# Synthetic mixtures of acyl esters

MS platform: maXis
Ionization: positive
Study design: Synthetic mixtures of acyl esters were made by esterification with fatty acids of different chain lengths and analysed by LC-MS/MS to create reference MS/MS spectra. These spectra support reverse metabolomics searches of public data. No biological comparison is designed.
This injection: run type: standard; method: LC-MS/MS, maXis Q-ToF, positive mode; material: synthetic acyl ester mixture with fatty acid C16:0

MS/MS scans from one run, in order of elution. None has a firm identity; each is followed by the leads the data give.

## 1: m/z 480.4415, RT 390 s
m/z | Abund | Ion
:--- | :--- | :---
149.131 | 10.6 | C11H17+
153.127 | 5.7 | C10H17O+
156.137 | 5.1 | C9H18NO+
163.148 | 7.6 | C12H19+
167.142 | 3.9 | 
170.155 | 4.4 | 
184.170 | 5.2 | 
191.180 | 2.9 | 
205.194 | 23.1 | C15H25+
206.200 | 3.1 | 
212.202 | 28.0 | C13H26NO+
213.204 | 5.6 | 
219.209 | 3.1 | 
223.206 | 19.4 | C15H27O+
224.208 | 3.3 | 
226.182 | 10.1 | 
226.217 | 100.0 | C14H28NO+
227.220 | 11.0 | 
230.212 | 5.8 | C13H28NO2+
237.222 | 2.9 | 
240.233 | 18.7 | 
241.231 | 6.2 | 
244.227 | 11.4 | C14H30NO2+
245.234 | 2.8 | 
254.248 | 10.6 | C16H32NO+
258.244 | 5.2 | 
445.403 | 7.1 | C30H53O2+ (loss of H2O + NH3)
463.415 | 4.8 | C30H55O3+ (loss of NH3)
Annotation: C30H58NO3+; most likely C30H57NO3 as [M+H]+. No structure assigned.
Candidates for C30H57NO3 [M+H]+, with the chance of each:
(1-amino-1-oxotetradecan-3-yl) (Z)-hexadec-9-enoate, CCCCCCC=CCCCCCCCC(=O)OC(CCCCCCCCCCC)CC(N)=O, p=44%
other, p=56%

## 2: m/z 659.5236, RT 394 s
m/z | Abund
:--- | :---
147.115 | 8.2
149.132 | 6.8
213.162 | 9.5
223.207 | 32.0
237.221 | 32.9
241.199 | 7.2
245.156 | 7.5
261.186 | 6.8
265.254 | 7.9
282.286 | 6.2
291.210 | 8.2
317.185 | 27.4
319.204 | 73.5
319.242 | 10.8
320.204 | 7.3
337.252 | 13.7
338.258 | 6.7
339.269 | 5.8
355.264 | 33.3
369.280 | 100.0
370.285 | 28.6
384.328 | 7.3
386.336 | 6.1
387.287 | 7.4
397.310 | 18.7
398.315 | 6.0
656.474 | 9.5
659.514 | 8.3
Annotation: Ion formula probably C41H71O6+.

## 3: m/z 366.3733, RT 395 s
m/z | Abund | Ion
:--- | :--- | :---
156.138 | 5.7 | C9H18NO+
170.154 | 3.8 | C10H20NO+
171.156 | 0.8 | 
184.169 | 2.8 | C11H22NO+
198.186 | 2.8 | C12H24NO+
212.201 | 2.7 | C13H26NO+
226.216 | 2.7 | C14H28NO+
240.233 | 2.3 | 
254.248 | 2.8 | C16H32NO+
256.263 | 3.5 | C16H34NO+
257.267 | 0.6 | 
268.265 | 2.1 | 
269.271 | 0.6 | 
282.278 | 1.7 | C18H36NO+ (loss of C6H12)
284.293 | 1.1 | 
296.295 | 1.6 | C19H38NO+ (loss of C5H10)
310.311 | 2.4 | C20H40NO+ (loss of C4H8)
311.315 | 0.5 | 
312.327 | 11.5 | C20H42NO+ (loss of C4H6)
313.329 | 1.6 | 
324.327 | 1.5 | 
326.342 | 1.5 | C21H44NO+ (loss of C3H4)
366.373 | 100.0 | C24H48NO+ (precursor)
Annotation: C24H48NO+; most likely C24H47NO as [M+H]+. No structure assigned. Class: Fatty Acyls.
Candidates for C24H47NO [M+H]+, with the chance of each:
amylamine-C19:1, CCCCCCCCC=CCCCCCCCCC(=O)NCCCCC, p=20%
other, p=80%

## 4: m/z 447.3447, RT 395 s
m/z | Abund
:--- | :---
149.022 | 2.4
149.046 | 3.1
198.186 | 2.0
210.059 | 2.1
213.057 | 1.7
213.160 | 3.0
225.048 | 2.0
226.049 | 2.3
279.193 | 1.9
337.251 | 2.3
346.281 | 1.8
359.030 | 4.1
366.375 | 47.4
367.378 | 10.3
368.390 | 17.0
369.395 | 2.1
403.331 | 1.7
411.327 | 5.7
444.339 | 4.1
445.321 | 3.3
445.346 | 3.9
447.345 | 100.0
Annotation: Reads as siloxane background ion. This scan alone may not settle the call.

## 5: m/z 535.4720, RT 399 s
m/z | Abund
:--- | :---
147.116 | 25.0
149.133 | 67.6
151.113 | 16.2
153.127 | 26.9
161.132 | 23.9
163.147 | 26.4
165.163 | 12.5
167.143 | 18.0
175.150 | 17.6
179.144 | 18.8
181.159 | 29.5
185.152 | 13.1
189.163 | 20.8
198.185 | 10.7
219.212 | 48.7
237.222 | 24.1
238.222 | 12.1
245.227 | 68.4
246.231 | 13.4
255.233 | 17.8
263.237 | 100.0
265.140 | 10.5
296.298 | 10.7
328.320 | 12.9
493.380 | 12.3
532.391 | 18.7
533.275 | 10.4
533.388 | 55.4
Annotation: Ion formula C34H63O4+; adduct and structure open.

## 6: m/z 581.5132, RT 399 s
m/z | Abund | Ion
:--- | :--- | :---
147.116 | 42.3 | 
149.132 | 52.6 | C11H17+
151.111 | 21.0 | C10H15O+
151.147 | 27.6 | C11H19+
153.127 | 31.9 | C10H17O+
161.131 | 38.7 | 
163.148 | 42.5 | C12H19+
165.126 | 26.4 | C11H17O+
167.143 | 35.9 | C11H19O+
175.148 | 30.5 | C13H19+
177.164 | 21.5 | C13H21+
179.142 | 35.4 | 
181.156 | 19.4 | 
189.163 | 22.1 | C14H21+
191.179 | 24.3 | C14H23+
193.160 | 19.3 | 
219.209 | 19.6 | 
221.228 | 20.7 | 
245.225 | 86.4 | C18H29+
246.231 | 27.5 | 
247.242 | 58.1 | C18H31+
263.237 | 100.0 | C18H31O+
264.238 | 18.8 | 
265.254 | 99.5 | 
266.255 | 23.0 | 
282.282 | 35.7 | 
283.266 | 28.0 | 
547.402 | 27.9 | 
Annotation: C36H69O5+; most likely C36H68O5 as [M+H]+. No structure assigned. Class: Fatty Acyls.
Candidates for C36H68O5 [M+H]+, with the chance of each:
12-(12-hydroxyoctadecanoyloxy)octadec-9-enoic acid, CCCCCCC(O)CCCCCCCCCCC(=O)OC(CC=CCCCCCCCC(=O)O)CCCCCC, p=12%
[(Z,12R)-12-hydroxyoctadec-9-enoyl] 12-hydroxyoctadecanoate, CCCCCCC(O)CC=CCCCCCCCC(=O)OC(=O)CCCCCCCCCCC(O)CCCCCC, p=5%
10-[(E)-17-carboxyheptadec-6-en-9-yl]oxyoctadecanoic acid, CCCCCC=CCC(CCCCCCCCC(=O)O)OC(CCCCCCCC)CCCCCCCCC(=O)O, p=4%
other, p=79%

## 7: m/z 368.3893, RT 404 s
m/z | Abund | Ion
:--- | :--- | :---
256.263 | 6.2 | C16H34NO+
257.267 | 1.2 | 
312.327 | 19.4 | C20H42NO+ (loss of C4H8)
313.330 | 4.6 | 
314.332 | 0.5 | 
368.389 | 100.0 | C24H50NO+ (precursor)
Annotation: C24H50NO+; most likely C24H49NO as [M+H]+. No structure assigned.

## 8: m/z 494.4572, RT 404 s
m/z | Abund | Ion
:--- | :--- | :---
149.132 | 6.5 | C11H17+
153.128 | 3.6 | 
156.138 | 6.2 | C9H18NO+
163.151 | 2.3 | 
170.154 | 9.0 | C10H20NO+
184.169 | 3.4 | 
205.194 | 4.3 | C15H25+
219.211 | 6.2 | C16H27+
223.205 | 7.2 | C15H27O+
224.208 | 2.8 | 
226.217 | 38.5 | C14H28NO+
227.216 | 2.9 | 
237.223 | 8.1 | 
240.197 | 3.2 | 
240.232 | 100.0 | C15H30NO+
241.235 | 18.6 | 
244.227 | 5.4 | C14H30NO2+
254.248 | 6.9 | C16H32NO+
255.251 | 2.9 | 
258.244 | 17.4 | 
259.248 | 4.0 | 
268.263 | 20.9 | C17H34NO+
269.264 | 2.7 | 
272.256 | 3.0 | 
286.275 | 6.9 | 
459.416 | 2.9 | 
491.427 | 3.3 | 
492.426 | 2.5 | 
Annotation: Ion formula probably C31H60NO3+.
